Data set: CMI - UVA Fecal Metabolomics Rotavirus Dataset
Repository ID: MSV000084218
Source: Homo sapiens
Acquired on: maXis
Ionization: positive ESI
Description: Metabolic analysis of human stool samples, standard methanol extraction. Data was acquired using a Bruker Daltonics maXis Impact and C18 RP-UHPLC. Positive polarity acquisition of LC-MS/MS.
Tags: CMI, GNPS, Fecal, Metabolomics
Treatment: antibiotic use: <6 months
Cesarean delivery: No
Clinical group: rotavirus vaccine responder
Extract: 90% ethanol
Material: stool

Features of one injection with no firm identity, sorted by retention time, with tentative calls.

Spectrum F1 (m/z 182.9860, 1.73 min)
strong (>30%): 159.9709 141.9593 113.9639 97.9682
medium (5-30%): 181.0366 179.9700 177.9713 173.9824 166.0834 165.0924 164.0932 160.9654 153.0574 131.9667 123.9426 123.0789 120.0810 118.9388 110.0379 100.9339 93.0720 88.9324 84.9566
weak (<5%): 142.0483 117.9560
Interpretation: Likely inorganic or metal-containing ion.

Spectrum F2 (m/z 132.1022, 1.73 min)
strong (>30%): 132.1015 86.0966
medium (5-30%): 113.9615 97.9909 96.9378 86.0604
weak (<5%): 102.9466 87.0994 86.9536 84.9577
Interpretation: [M+H]+ of C6H13NO2; a weak lead is Leucine, CC(C)CC(N)C(=O)O or something close to it. Likely class: Carboxylic acids and derivatives.
Peak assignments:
  86.0604 C4H8NO+ loss of C2H6O
  86.0966 C5H12N+ loss of CH2O2
  132.1015 C6H14NO2+ (precursor)
Chance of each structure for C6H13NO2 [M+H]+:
  Leucine, CC(C)CC(N)C(=O)O, p=60%
  Isoleucine, CCC(C)C(N)C(=O)O, p=7%
  none of these, p=33%

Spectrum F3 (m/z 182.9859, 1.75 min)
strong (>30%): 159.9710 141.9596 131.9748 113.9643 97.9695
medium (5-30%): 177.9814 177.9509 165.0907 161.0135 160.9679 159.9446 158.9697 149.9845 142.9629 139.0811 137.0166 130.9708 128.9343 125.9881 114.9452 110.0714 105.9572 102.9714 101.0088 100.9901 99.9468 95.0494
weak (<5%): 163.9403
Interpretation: Likely inorganic or metal-containing ion.

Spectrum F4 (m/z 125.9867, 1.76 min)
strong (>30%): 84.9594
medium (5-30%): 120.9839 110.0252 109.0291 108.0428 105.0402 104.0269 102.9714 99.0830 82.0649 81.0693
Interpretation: Likely calcium adduct ion: CaC3H4NO2+.

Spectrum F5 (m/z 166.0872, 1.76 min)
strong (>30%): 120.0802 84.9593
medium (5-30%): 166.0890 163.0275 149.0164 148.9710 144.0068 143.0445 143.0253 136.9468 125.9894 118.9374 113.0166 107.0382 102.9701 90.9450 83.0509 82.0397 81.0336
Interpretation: Best ion formula, uncertain: C9H12NO2+. Some main peaks are unassigned, so the spectrum may be mixed.

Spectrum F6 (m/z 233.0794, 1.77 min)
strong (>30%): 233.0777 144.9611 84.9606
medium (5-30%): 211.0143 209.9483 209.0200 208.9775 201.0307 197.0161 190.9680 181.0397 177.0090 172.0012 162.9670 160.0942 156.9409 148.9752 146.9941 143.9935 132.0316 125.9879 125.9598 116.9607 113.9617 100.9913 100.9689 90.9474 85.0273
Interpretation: Best ion formula, uncertain: C11H14NaO4+. This ion alone may not settle the call. Some main peaks are unassigned, so the spectrum may be mixed.

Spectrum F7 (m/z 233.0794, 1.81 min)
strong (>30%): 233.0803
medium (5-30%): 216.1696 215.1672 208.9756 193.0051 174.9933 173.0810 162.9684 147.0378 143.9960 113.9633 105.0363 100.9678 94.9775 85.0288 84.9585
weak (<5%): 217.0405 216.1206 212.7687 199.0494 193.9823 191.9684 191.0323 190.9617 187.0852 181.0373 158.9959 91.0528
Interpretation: Precursor loses C3H6 to 191.0323. By mass alone: 85.0288 C4H5O2+.

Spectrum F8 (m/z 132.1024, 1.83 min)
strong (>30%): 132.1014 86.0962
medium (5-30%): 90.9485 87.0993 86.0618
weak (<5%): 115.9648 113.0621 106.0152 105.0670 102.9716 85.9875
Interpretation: [M+H]+ of C6H13NO2; a weak lead is Leucine, CC(C)CC(N)C(=O)O or something close to it. Likely class: Carboxylic acids and derivatives. A better scan would help confirm this.
Peak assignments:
  86.0962 C5H12N+ loss of CH2O2
  132.1014 C6H14NO2+ (precursor)
Chance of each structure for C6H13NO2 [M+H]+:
  Leucine, CC(C)CC(N)C(=O)O, p=57%
  Isoleucine, CCC(C)C(N)C(=O)O, p=6%
  none of these, p=37%

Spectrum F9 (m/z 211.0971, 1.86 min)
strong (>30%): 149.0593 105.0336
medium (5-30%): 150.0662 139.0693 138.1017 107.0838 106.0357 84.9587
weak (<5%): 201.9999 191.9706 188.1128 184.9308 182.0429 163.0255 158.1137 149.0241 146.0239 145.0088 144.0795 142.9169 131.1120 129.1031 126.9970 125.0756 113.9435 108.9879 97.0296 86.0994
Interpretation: Likely 2-(2-Hydroxyethoxy)ethyl benzoate, O=C(OCCOCCO)c1ccccc1 (C11H14O4, [M+H]+). Likely class: Benzene and substituted derivatives. A better scan would help confirm this.
Peak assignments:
  105.0336 C7H5O+ benzoyl
  149.0593 C9H9O2+ loss of C2H6O2
Chance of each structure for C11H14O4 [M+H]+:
  2-(2-Hydroxyethoxy)ethyl benzoate, O=C(OCCOCCO)c1ccccc1, p=77%
  none of these, p=23%

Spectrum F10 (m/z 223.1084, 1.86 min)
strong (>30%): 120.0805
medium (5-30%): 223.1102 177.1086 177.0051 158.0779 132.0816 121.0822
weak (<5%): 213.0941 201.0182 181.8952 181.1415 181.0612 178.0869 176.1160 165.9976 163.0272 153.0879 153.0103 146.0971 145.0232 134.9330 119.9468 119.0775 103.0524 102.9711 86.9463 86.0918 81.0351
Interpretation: C11H15N2O3+; most likely C11H14N2O3 as [M+H]+. No structure assigned. Likely class: Carboxylic acids and derivatives.
Peak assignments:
  120.0805 C8H10N+
  132.0816 C9H10N+ loss of C2H5NO3
  146.0971 C10H12N+ loss of CH3NO3
  178.0869 C10H12NO2+ loss of CH3NO
  181.0612 C8H9N2O3+ loss of C3H6
  223.1102 C11H15N2O3+ (precursor)

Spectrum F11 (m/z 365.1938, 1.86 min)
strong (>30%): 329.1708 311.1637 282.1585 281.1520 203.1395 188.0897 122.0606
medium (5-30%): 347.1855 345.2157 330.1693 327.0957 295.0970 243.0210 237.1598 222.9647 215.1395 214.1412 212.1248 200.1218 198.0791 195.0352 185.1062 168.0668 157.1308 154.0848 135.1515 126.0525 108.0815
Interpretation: Precursor loses C6H10O5 to 203.1395. By mass alone: 122.0606 C7H8NO+, 108.0815 C7H10N+.

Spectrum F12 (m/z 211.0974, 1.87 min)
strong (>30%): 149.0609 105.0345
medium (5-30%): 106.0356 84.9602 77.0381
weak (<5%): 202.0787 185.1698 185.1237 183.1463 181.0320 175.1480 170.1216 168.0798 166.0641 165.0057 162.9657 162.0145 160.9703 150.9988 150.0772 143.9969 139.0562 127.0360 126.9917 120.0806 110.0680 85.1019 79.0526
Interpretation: C11H15O4+; most likely C11H14O4 as [M+H]+. No structure assigned.
Peak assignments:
  77.0381 C6H5+
  105.0345 C7H5O+
  149.0609 C9H9O2+ loss of C2H6O2
Chance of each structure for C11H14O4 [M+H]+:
  2-(2-Hydroxyethoxy)ethyl benzoate, O=C(OCCOCCO)c1ccccc1, p=48%
  2-(methoxymethoxy)ethyl benzoate, COCOCCOC(=O)c1ccccc1, p=5%
  none of these, p=47%

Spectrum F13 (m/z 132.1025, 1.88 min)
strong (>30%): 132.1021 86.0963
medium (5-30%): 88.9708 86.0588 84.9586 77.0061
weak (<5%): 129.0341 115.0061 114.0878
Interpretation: C6H14NO2+; most likely C6H13NO2 as [M+H]+. No structure assigned. Likely class: Carboxylic acids and derivatives. A better scan would help confirm this.
Peak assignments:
  86.0963 C5H12N+ loss of CH2O2
  132.1021 C6H14NO2+ (precursor)
Chance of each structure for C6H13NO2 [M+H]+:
  Leucine, CC(C)CC(N)C(=O)O, p=15%
  Isoleucine, CCC(C)C(N)C(=O)O, p=4%
  N-Methylvaline, CNC(C(=O)O)C(C)C, p=3%
  none of these, p=78%

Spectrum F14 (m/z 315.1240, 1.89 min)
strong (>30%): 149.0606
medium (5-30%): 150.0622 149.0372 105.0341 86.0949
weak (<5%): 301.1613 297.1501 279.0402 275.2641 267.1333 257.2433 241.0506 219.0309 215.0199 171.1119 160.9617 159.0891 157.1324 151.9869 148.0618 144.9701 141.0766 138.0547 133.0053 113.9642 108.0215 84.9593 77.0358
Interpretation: [M+H]+ of C18H18O5; a weak lead is Diethylene glycol dibenzoate, O=C(OCCOCCOC(=O)c1ccccc1)c1ccccc1 or something close to it. A better scan would help confirm this.
Peak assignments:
  105.0341 C7H5O+
  149.0606 C9H9O2+
Chance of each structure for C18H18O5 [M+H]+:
  Diethylene glycol dibenzoate, O=C(OCCOCCOC(=O)c1ccccc1)c1ccccc1, p=39%
  2-[2-(2-benzoyloxyethoxy)ethyl]benzoic acid, O=C(OCCOCCc1ccccc1C(=O)O)c1ccccc1, p=4%
  none of these, p=57%

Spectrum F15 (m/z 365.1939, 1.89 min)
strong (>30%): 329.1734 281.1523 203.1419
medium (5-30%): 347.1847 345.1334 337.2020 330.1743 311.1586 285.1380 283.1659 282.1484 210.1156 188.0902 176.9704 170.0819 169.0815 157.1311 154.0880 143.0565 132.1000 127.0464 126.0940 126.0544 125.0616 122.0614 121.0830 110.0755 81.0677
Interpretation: Precursor loses 2 H2O to 329.1734. By mass alone: 170.0819 C8H12NO3+.

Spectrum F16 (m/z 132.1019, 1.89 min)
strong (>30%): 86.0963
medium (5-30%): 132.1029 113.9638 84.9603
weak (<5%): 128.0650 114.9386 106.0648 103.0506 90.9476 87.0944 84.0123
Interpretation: C6H14NO2+; most likely C6H13NO2 as [M+H]+. No structure assigned. A better scan would help confirm this.
Peak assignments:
  86.0963 C5H12N+ loss of CH2O2
  132.1029 C6H14NO2+ (precursor)
Chance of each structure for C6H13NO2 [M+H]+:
  Leucine, CC(C)CC(N)C(=O)O, p=44%
  Isoleucine, CCC(C)C(N)C(=O)O, p=6%
  none of these, p=50%

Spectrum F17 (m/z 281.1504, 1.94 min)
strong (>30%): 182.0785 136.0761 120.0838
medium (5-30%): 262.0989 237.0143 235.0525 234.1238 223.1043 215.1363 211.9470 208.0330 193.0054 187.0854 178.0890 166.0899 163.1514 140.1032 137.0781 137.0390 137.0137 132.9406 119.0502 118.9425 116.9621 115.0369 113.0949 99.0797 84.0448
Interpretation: Best ion formula, uncertain: C14H21N2O4+. Some main peaks are unassigned, so the spectrum may be mixed.

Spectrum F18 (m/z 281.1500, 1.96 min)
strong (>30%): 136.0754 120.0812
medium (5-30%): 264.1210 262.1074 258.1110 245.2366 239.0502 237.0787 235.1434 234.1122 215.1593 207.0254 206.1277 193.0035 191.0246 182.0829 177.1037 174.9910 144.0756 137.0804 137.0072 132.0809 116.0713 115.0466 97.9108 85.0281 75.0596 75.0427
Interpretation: [M+H]+ of C14H20N2O4; a weak lead is Tyrosyl-Valine, CC(C)C(NC(=O)C(N)Cc1ccc(O)cc1)C(=O)O or something close to it.
Peak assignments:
  85.0281 C4H5O2+
  116.0713 C5H10NO2+
  120.0812 C8H10N+
  132.0809 C9H10N+
  136.0754 C8H10NO+
  234.1122 C13H16NO3+ loss of CH5NO
  235.1434 C13H19N2O2+ loss of CH2O2
Chance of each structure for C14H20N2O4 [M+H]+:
  Tyrosyl-Valine, CC(C)C(NC(=O)C(N)Cc1ccc(O)cc1)C(=O)O, p=15%
  CCCC(NC(=O)C(N)Cc1ccc(O)cc1)C(=O)O (in silico), p=5%
  CCCC(N)C(=O)NC(Cc1ccc(O)cc1)C(=O)O, p=5%
  none of these, p=75%

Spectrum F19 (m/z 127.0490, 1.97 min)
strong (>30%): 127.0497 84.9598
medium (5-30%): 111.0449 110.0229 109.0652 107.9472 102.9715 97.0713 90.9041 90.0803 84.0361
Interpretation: Precursor loses NH3 to 110.0229.
